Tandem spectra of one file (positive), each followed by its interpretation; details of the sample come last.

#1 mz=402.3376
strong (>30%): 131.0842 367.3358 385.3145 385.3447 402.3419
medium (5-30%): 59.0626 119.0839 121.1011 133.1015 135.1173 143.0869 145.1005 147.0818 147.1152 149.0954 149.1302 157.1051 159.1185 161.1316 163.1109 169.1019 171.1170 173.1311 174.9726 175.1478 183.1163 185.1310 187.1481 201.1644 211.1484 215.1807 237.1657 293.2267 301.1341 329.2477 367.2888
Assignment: Low-mass fragments fit 171.1170 C13H15+, 169.1019 C13H13+, 161.1316 C12H17+, 145.1005 C11H13+, 135.1173 C10H15+, 133.1015 C10H13+, 121.1011 C9H13+. No confident formula. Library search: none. Elutes at 312 s.

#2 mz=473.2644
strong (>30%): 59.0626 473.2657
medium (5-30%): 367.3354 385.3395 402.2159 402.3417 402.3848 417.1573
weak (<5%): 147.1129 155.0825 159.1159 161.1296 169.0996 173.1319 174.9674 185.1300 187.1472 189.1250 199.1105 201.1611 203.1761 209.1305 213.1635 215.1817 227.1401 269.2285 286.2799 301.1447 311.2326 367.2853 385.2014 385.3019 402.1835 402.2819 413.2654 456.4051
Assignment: Low-mass fragments fit 173.1319 C13H17+, 147.1129 C6H15N2O2+. No confident formula. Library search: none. Elutes at 313 s.

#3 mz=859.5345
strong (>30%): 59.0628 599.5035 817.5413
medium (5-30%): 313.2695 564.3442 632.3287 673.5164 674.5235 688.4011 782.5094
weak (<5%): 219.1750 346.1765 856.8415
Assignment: C45H80O13P+; most likely C45H79O13P as [M+H]+. No structure assigned. Likely class: Glycerophospholipids. Elutes at 316 s.
Assigned peaks: 673.5164 C38H74O7P+ | 599.5035 C39H67O4+ | 219.1750 C15H23O+

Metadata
Sample origin: Mus musculus
Sample metadata: time: 1 year old; genotype: Abca1/Abcg1 double knockout, cone specific; material: retinal tissue
Project: Metabolomics Workbench ST000682 - GNPS - Retinal tissue knockout to study efflux of cholesterol (AGCA1/G1 double KO - TY and LysM cre) - part II
